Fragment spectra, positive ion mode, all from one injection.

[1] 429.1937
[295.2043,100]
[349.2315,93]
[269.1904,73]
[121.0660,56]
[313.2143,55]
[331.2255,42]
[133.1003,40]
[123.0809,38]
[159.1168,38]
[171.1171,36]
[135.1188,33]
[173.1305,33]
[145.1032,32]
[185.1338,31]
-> C21H33O7S+; most likely C21H32O7S as [M+H]+. No structure assigned. tR 4.1 min.
Candidates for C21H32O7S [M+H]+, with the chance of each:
CC12CCC(=O)C=C1CCC1C2C(O)CC2(C)C(C(CO)OS(=O)(=O)O)CCC12 (in silico) 0.11
CC12CCC(=O)C=C1CCC1C2C(O)CC2(C)C(C(O)COS(=O)(=O)O)CCC12 (in silico) 0.04
none of these 0.85
Assigned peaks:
121.0660 C8H9O+
123.0809 C8H11O+
133.1003 C10H13+
145.1032 C8H17S+
159.1168 C12H15+
171.1171 C13H15+
331.2255 C21H31O3+ (loss of H2O4S)

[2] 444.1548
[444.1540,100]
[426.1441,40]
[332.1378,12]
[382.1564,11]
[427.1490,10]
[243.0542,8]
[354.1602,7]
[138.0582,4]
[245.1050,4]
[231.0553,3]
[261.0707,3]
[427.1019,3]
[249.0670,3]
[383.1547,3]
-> Best ion formula, uncertain: C25H22N3O5+. tR 4.1 min.
Assigned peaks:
245.1050 C17H13N2+ (loss of C8H9NO5)
332.1378 C20H18N3O2+ (loss of C5H4O3)
354.1602 C23H20N3O+ (loss of C2H2O4)
382.1564 C24H20N3O2+ (loss of CH2O3)
426.1441 C25H20N3O4+ (loss of H2O)
444.1540 precursor

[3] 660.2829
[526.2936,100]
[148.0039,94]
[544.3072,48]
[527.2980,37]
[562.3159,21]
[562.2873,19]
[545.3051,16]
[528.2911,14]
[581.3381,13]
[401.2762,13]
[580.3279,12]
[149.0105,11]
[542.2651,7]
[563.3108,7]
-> Best ion formula, uncertain: C29H51NNaO10S2+. tR 4.5 min.
Assigned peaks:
562.3159 C29H49NNaO6S+ (loss of H2O4S)
580.3279 C29H51NNaO7S+ (loss of SO3)

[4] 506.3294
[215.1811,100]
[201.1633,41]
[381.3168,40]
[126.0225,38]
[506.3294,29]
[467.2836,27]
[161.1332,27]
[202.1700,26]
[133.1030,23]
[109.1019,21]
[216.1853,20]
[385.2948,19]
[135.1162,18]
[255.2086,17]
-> Best ion formula, uncertain: C29H48NO4S+. tR 4.6 min.
Assigned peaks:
109.1019 C8H13+
126.0225 C2H8NO3S+
133.1030 C7H17S+
135.1162 C10H15+
161.1332 C12H17+
201.1633 C15H21+
255.2086 C19H27+
385.2948 C26H41S+ (loss of C3H7NO4)
506.3294 precursor

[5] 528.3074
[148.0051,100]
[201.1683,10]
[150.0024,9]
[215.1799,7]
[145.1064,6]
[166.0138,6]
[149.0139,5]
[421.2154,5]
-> Best ion formula, uncertain: C29H47NNaO4S+. Another ion of the same compound would help confirm this. tR 5.0 min.
Assigned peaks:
166.0138 C7H4NO4+
201.1683 C12H25S+
215.1799 C16H23+

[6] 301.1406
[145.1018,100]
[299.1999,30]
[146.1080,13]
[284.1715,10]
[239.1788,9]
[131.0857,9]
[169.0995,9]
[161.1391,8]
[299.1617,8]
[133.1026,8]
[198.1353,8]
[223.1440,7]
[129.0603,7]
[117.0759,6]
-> Fragments with one fitting formula: 161.1391 C6H17N4O+, 145.1018 C11H13+, 131.0857 C10H11+. tR 5.1 min.

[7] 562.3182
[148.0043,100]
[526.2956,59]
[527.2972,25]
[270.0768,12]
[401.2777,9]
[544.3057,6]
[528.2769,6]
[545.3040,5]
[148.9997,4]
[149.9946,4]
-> Best ion formula, uncertain: C29H49NNaO6S+. Likely class: Steroids and steroid derivatives. tR 5.2 min.
Candidates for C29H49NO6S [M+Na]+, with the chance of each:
CCC1C(=O)C2C3CCC(C(C)CC(C)C(=O)NCCS(=O)(=O)O)C3(C)CCC2C2(C)CCC(O)CC12 0.07
CC(C=CCC(C)C1CCC2C3C(O)CC4CC(O)CCC4(C)C3CCC12C)C(=O)NCCS(=O)(=O)O (in silico) 0.06
none of these 0.87
Assigned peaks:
148.0043 C2H7NNaO3S+
544.3057 C29H47NNaO5S+ (loss of H2O)

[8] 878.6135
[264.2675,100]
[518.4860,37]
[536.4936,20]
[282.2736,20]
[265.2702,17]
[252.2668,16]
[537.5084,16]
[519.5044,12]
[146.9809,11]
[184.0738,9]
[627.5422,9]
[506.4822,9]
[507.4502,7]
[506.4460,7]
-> Tentatively the lipid Hex2Cer 34:1;O3 (C46H87NO14, [M+H]+). tR 8.1 min.
Assigned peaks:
184.0738 C12H10NO+
252.2668 C17H34N+
264.2675 C18H34N+

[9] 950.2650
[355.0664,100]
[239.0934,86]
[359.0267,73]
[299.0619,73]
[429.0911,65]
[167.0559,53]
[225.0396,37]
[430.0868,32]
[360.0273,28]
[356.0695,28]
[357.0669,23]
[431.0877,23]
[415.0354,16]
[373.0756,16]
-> Likely siloxane background ion. tR 10.9 min.

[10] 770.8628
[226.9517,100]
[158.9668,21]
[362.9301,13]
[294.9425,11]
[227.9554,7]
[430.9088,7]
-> Probably not a sample metabolite as such: salt cluster ion, C11H7O18F6Na10+. tR 11.2 min.

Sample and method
Source given for the study: animalia
Instrument: maXis
Preparation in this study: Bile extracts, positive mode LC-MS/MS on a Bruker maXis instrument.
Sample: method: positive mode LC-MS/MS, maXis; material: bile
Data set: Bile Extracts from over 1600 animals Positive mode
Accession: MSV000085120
